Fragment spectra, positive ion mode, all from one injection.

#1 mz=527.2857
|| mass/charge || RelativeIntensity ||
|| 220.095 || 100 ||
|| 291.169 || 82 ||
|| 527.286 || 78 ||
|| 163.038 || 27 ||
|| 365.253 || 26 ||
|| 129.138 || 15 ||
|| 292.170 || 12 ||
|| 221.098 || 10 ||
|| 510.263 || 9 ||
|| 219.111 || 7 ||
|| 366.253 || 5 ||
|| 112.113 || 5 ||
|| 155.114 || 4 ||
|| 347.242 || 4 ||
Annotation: Tentatively O=C(C=Cc1ccc(O)c(O)c1)NCCCNCCCCNCCCNC(=O)C=Cc1ccc(O)c(O)c1 (C28H38N4O6, [M+H]+). Likely class: Cinnamic acids and derivatives. Observed at 2.2 min.
Fragment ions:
  112.113: C7H14N+
  129.138: C7H17N2+
  163.038: C9H7O3+
  219.111: C12H15N2O2+
  365.253: C19H33N4O3+
  366.253: C23H32N3O+
  510.263: C28H36N3O6+ loss of NH3
  527.286: precursor
Ranked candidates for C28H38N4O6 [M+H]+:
  O=C(C=Cc1ccc(O)c(O)c1)NCCCNCCCCNCCCNC(=O)C=Cc1ccc(O)c(O)c1: 63%
  NCCCNCCCCN(CCCNC(=O)C=Cc1ccc(O)c(O)c1)C(=O)C=Cc1ccc(O)c(O)c1: 4%
  NCCCN(CCCCN(CCCN)C(=O)C=Cc1ccc(O)c(O)c1)C(=O)C=Cc1ccc(O)c(O)c1: 4%
  not listed: 29%

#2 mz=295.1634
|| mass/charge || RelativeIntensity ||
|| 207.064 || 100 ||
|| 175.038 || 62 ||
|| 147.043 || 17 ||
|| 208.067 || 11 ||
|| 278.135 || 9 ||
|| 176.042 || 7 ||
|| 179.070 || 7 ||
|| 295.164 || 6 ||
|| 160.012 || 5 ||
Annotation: Likely Sinapoylputrescine, COc1cc(C=CC(=O)NCCCCN)cc(OC)c1O (C15H22N2O4, [M+H]+). Observed at 2.3 min.
Fragment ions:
  147.043: C9H7O2+ coumaroyl acylium
  179.070: C10H11O3+ (piece *C=Cc1cc(OC)c(O)c(OC)c1)
  207.064: C11H11O4+ (piece *C(=O)C=Cc1cc(OC)c(O)c(OC)c1)
  295.164: precursor
Ranked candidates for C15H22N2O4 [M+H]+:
  Sinapoylputrescine, COc1cc(C=CC(=O)NCCCCN)cc(OC)c1O: 76%
  not listed: 24%

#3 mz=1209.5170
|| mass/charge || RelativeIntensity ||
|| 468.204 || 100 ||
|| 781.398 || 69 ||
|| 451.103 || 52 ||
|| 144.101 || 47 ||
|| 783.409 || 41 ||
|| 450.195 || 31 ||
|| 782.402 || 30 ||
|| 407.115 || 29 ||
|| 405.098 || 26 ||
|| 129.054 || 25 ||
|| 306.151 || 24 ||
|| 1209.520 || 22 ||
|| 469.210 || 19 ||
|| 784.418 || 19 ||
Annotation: Unassigned. Observed at 3.7 min.

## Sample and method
Source: Capsicum annuum
MS platform: maXis
Method: maXis QTOF, C18, positive mode
Material: stem
Project: 3D Nightshade MaXis
Keywords: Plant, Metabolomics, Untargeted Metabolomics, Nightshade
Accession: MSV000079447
